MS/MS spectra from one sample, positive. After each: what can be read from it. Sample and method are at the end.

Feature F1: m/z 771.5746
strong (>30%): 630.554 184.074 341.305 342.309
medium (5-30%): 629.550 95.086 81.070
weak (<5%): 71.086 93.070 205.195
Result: Ion formula C43H81NO8P+; adduct and structure open. What was isolated is the M+1 isotope of that ion.

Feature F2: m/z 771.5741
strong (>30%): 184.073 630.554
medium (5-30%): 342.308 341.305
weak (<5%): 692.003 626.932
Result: Ion formula C43H81NO8P+; adduct and structure open. Likely class: Glycerophospholipids. What was isolated is the M+1 isotope of that ion.

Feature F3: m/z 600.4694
strong (>30%): 133.086 [C6H13O3+] 89.060 [C4H9O2+] 177.112 [C8H17O4+]
medium (5-30%): 415.252 383.316 404.849 223.260 408.185 337.072 250.753
Result: [M+NH4]+ of C30H62O10; a weak lead is Polidocanol, CCCCCCCCCCCCOCCOCCOCCOCCOCCOCCOCCOCCOCCO or something close to it. The call may need more than this one scan.
Structure candidates for C30H62O10 [M+NH4]+, most likely first: Polidocanol, CCCCCCCCCCCCOCCOCCOCCOCCOCCOCCOCCOCCOCCO: 0.51; none of these: 0.49

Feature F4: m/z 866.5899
strong (>30%): 207.998 [C3H8NNaO6P+] 184.074
medium (5-30%): 179.165 163.179 454.821 399.892 374.655 515.787 532.731 161.095
Result: Tentatively the lipid PS 40:2 (C46H86NO10P, [M+Na]+).

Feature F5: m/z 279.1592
strong (>30%): 149.023 [C8H5O3+]
weak (<5%): 57.070 [C4H9+]
Result: [M+H]+ of C16H22O4; a weak lead is Dibutyl phthalate, CCCCOC(=O)c1ccccc1C(=O)OCCCC or something close to it. Likely class: Benzene and substituted derivatives.
Structure candidates for C16H22O4 [M+H]+, most likely first: Dibutyl phthalate, CCCCOC(=O)c1ccccc1C(=O)OCCCC: 0.38; Octyl hydrogen phthalate, CCCCCCCCOC(=O)c1ccccc1C(=O)O: 0.10; Butyl isobutyl phthalate, CCCCOC(=O)c1ccccc1C(=O)OCC(C)C: 0.05; Diisobutyl phthalate, CC(C)COC(=O)c1ccccc1C(=O)OCC(C)C: 0.04; none of these: 0.43

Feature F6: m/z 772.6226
strong (>30%): 184.074 [C5H15NO4P+]
Result: Ion C44H87NO7P+, likely [M+H]+ of C44H86NO7P; structure open. Likely class: Glycerophospholipids.

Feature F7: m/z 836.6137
strong (>30%): 653.546 146.982 [C2H5NaO4P+] 777.534 631.569 [C41H75O4+] 836.613 [C46H88NNaO8P+ precursor] 86.096 [C5H12N+]
medium (5-30%): 184.073 781.536 473.846 544.765
Result: Probably PC 38:2, C46H88NO8P, as [M+Na]+. Another ion of the same compound would help confirm this.

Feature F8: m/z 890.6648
strong (>30%): 184.074 [C5H15NO4P+]
weak (<5%): 772.495
Result: Ion C52H93NO8P+, likely [M+H]+ of C52H92NO8P; structure open. Likely class: Glycerophospholipids.

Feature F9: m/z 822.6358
strong (>30%): 184.074 [C5H15NO4P+]
Result: Ion C48H89NO7P+, likely [M+H]+ of C48H88NO7P; structure open. Likely class: Glycerophospholipids.

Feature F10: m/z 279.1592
strong (>30%): 149.024 [C8H5O3+]
Result: Ion C16H23O4+, likely [M+H]+ of C16H22O4; structure open. Likely class: Benzene and substituted derivatives.
Structure candidates for C16H22O4 [M+H]+, most likely first: Dibutyl phthalate, CCCCOC(=O)c1ccccc1C(=O)OCCCC: 0.48; Octyl hydrogen phthalate, CCCCCCCCOC(=O)c1ccccc1C(=O)O: 0.09; Diisobutyl phthalate, CC(C)COC(=O)c1ccccc1C(=O)OCC(C)C: 0.07; Butyl isobutyl phthalate, CCCCOC(=O)c1ccccc1C(=O)OCC(C)C: 0.05; none of these: 0.31

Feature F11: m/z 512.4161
strong (>30%): 133.086 [C6H13O3+] 89.060 [C4H9O2+] 327.201 [C14H31O8+] 177.113
medium (5-30%): 59.061 283.262 456.681 401.283 154.064 150.059
Result: Ion formula probably C26H58NO8+. The call may need more than this one scan.
Structure candidates for C26H54O8 [M+NH4]+, most likely first: Dodecylheptaglycol, CCCCCCCCCCCCOCCOCCOCCOCCOCCOCCOCCO: 0.32; none of these: 0.68

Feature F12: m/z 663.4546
strong (>30%): 495.267 [C30H40O4P+] 551.330 [C34H48O4P+] 607.391 [C38H56O4P+ loss of C4H8]
medium (5-30%): 439.201 663.449 [C42H64O4P+ precursor]
Result: [M+H]+ of C42H63O4P, probably Tris(2,4-di-tert-butylphenyl)phosphate, CC(C)(C)c1ccc(OP(=O)(Oc2ccc(C(C)(C)C)cc2C(C)(C)C)Oc2ccc(C(C)(C)C)cc2C(C)(C)C)c(C(C)(C)C)c1. Likely class: Organic phosphoric acids and derivatives.
Structure candidates for C42H63O4P [M+H]+, most likely first: Tris(2,4-di-tert-butylphenyl)phosphate, CC(C)(C)c1ccc(OP(=O)(Oc2ccc(C(C)(C)C)cc2C(C)(C)C)Oc2ccc(C(C)(C)C)cc2C(C)(C)C)c(C(C)(C)C)c1: 0.80; tris(3,5-ditert-butylphenyl) phosphate, CC(C)(C)c1cc(OP(=O)(Oc2cc(C(C)(C)C)cc(C(C)(C)C)c2)Oc2cc(C(C)(C)C)cc(C(C)(C)C)c2)cc(C(C)(C)C)c1: 0.04; none of these: 0.16

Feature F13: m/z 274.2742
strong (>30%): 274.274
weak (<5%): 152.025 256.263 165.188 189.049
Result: Ion formula probably C16H36NO2+.

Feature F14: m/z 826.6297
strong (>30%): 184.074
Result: Ion formula probably C45H90NNaO8P+.

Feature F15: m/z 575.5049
strong (>30%): 575.503 [C37H67O4+ precursor]
medium (5-30%): 81.070 [C6H9+] 109.101 [C8H13+] 69.070 [C5H9+] 95.086 [C7H11+] 97.102 [C7H13+] 121.102 [C9H13+] 111.117 [C8H15+] 83.086 [C6H11+] 135.117 [C10H15+]
Result: Ion formula C37H67O4+; adduct and structure open.

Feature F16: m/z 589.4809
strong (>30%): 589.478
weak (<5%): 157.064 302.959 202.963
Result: Ion formula C35H66NaO5+; adduct and structure open. Another ion of the same compound would help confirm this.

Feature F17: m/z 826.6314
strong (>30%): 184.074 [C5H15NO4P+]
Result: Ion formula probably C47H89NO8P+. Likely class: Glycerophospholipids.

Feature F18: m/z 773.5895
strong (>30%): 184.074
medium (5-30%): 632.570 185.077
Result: Ion formula C43H83NO8P+; adduct and structure open. Likely class: Glycerophospholipids. What was isolated is the M+1 isotope of that ion.

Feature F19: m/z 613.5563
strong (>30%): 279.268 [C19H35O+] 121.101 [C9H13+] 81.070 [C6H9+] 95.086 [C7H11+] 93.070 [C7H9+] 67.054 [C5H7+] 135.117 [C10H15+] 109.101 [C8H13+]
medium (5-30%): 107.086 [C8H11+] 69.034 [C4H5O+]
Result: Ion formula probably C41H73O3+.

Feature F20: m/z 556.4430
strong (>30%): 133.086 [C6H13O3+] 89.060 [C4H9O2+] 371.228 [C16H35O9+] 177.113 [C8H17O4+]
medium (5-30%): 420.177
Result: Likely Octaethylene glycol monododecyl ether, CCCCCCCCCCCCOCCOCCOCCOCCOCCOCCOCCOCCO or a close isomer (C28H58O9, [M+NH4]+). Likely class: Organooxygen compounds.
Structure candidates for C28H58O9 [M+NH4]+, most likely first: Octaethylene glycol monododecyl ether, CCCCCCCCCCCCOCCOCCOCCOCCOCCOCCOCCOCCO: 0.75; none of these: 0.25

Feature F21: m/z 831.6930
strong (>30%): 184.074 [C5H15NO4P+]
weak (<5%): 408.363 [C29H46N+]
Result: Probably SM 42:1;O3, C47H95N2O7P, as [M+H]+.

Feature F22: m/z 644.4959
strong (>30%): 133.086 [C6H13O3+] 89.060 [C4H9O2+]
medium (5-30%): 177.112 [C8H17O4+] 459.282 [C20H43O11+] 184.147 183.942 50.031
Result: Ion C32H70NO11+, likely [M+NH4]+ of C32H66O11; structure open. Likely class: Organooxygen compounds.
Structure candidates for C32H66O11 [M+NH4]+, most likely first: CCCCCCCCCCCCOCCOCCOCCOCCOCCOCCOCCOCCOCCOCCO: 0.37; CC(C)CC(C)CC(CC(C)C)OCCOCCOCCOCCOCCOCCOCCOCCOCCOCCO: 0.06; CCCCCCCCCCC(C)OCCOCCOCCOCCOCCOCCOCCOCCOCCOCCO (in silico): 0.04; none of these: 0.53

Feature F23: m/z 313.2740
strong (>30%): 313.275 [C19H37O3+ precursor]
medium (5-30%): 57.070 [C4H9+] 109.102 [C8H13+] 85.101 [C6H13+] 223.128 179.846 171.027
Result: Ion formula C19H37O3+; adduct and structure open.

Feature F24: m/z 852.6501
strong (>30%): 184.074 [C5H15NO4P+]
Result: Ion C49H91NO8P+, likely [M+H]+ of C49H90NO8P; structure open. Likely class: Glycerophospholipids.

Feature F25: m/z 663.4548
strong (>30%): 495.266 [C30H40O4P+] 551.329 [C34H48O4P+] 607.391 [C38H56O4P+ loss of C4H8]
medium (5-30%): 439.204 [C26H32O4P+] 663.452 [C42H64O4P+ precursor]
Result: [M+H]+ of C42H63O4P, probably Tris(2,4-di-tert-butylphenyl)phosphate, CC(C)(C)c1ccc(OP(=O)(Oc2ccc(C(C)(C)C)cc2C(C)(C)C)Oc2ccc(C(C)(C)C)cc2C(C)(C)C)c(C(C)(C)C)c1.
Structure candidates for C42H63O4P [M+H]+, most likely first: Tris(2,4-di-tert-butylphenyl)phosphate, CC(C)(C)c1ccc(OP(=O)(Oc2ccc(C(C)(C)C)cc2C(C)(C)C)Oc2ccc(C(C)(C)C)cc2C(C)(C)C)c(C(C)(C)C)c1: 0.80; tris(3,5-ditert-butylphenyl) phosphate, CC(C)(C)c1cc(OP(=O)(Oc2cc(C(C)(C)C)cc(C(C)(C)C)c2)Oc2cc(C(C)(C)C)cc(C(C)(C)C)c2)cc(C(C)(C)C)c1: 0.04; none of these: 0.16

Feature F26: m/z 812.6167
strong (>30%): 184.074 [C5H15NO4P+]
Result: Ion C46H87NO8P+, likely [M+H]+ of C46H86NO8P; structure open. Likely class: Glycerophospholipids.

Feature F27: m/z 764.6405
strong (>30%): 236.237 [C16H30N+] 102.128 [C6H16N+] 264.269 [C18H34N+]
medium (5-30%): 184.073 [C9H12O4+•] 764.635 [C46H86NO7+ precursor] 224.237 [C15H30N+] 586.591 [C40H76NO+] 584.577 [C40H74NO+]
weak (<5%): 254.246 336.187
Result: Tentatively the lipid HexCer 40:2;O2 (C46H87NO8, [M+H-H2O]+).

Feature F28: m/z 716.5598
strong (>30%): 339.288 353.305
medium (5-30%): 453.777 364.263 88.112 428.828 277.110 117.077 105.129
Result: Ion formula C40H79NO7P+; adduct and structure open.

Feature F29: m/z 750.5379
strong (>30%): 88.112 [C5H14N+]
medium (5-30%): 707.496 [C39H73NaO7P+ loss of C2H5N] 750.537 [C41H78NNaO7P+ precursor] 164.008 [C2H8NNaO4P+]
weak (<5%): 120.966
Result: Probably PE O-36:3, C41H78NO7P, as [M+Na]+.

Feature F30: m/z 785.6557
strong (>30%): 184.074 [C5H15NO4P+]
Result: Probably SM 40:2;O2, C45H89N2O6P, as [M+H]+.

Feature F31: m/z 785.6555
strong (>30%): 184.073 [C5H15NO4P+]
Result: Probably SM 40:2;O2, C45H89N2O6P, as [M+H]+.

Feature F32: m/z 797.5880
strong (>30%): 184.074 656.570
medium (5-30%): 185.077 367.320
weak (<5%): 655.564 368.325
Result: Ion formula C45H83NO8P+; adduct and structure open. Likely class: Glycerophospholipids. What was isolated is the M+1 isotope of that ion.

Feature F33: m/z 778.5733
strong (>30%): 116.143 [C7H18N+] 389.305 [C25H41O3+] 387.290 [C25H39O3+]
medium (5-30%): 390.275 [C24H38O4+•] 184.074 [C5H15NO4P+] 95.085 [C7H11+] 296.328 232.798 121.101 [C9H13+] 81.930
Result: Ion formula probably C45H81NO7P+. This scan alone may not settle the call.

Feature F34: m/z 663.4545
strong (>30%): 495.266 [C30H40O4P+] 551.329 [C34H48O4P+] 607.392 [C38H56O4P+ loss of C4H8]
medium (5-30%): 439.203 [C26H32O4P+] 663.451 [C42H64O4P+ precursor]
Result: [M+H]+ of C42H63O4P, probably Tris(2,4-di-tert-butylphenyl)phosphate, CC(C)(C)c1ccc(OP(=O)(Oc2ccc(C(C)(C)C)cc2C(C)(C)C)Oc2ccc(C(C)(C)C)cc2C(C)(C)C)c(C(C)(C)C)c1. Likely class: Organic phosphoric acids and derivatives.
Structure candidates for C42H63O4P [M+H]+, most likely first: Tris(2,4-di-tert-butylphenyl)phosphate, CC(C)(C)c1ccc(OP(=O)(Oc2ccc(C(C)(C)C)cc2C(C)(C)C)Oc2ccc(C(C)(C)C)cc2C(C)(C)C)c(C(C)(C)C)c1: 0.80; tris(3,5-ditert-butylphenyl) phosphate, CC(C)(C)c1cc(OP(=O)(Oc2cc(C(C)(C)C)cc(C(C)(C)C)c2)Oc2cc(C(C)(C)C)cc(C(C)(C)C)c2)cc(C(C)(C)C)c1: 0.04; none of these: 0.16

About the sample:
Species: Homo sapiens
Instrument: Thermo Q Exactive Orbitrap
Preparation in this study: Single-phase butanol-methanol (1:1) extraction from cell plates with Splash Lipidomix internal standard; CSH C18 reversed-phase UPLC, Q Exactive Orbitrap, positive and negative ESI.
Sample metadata: material: LNCaP AI cells; strain: LNCaP AI; method: positive polarity, reversed-phase C18; extract: butanol-methanol (1:1); chromatography: Reversed phase; Acquity CSH C18 (100 x 2.1mm, 1.7um)
Data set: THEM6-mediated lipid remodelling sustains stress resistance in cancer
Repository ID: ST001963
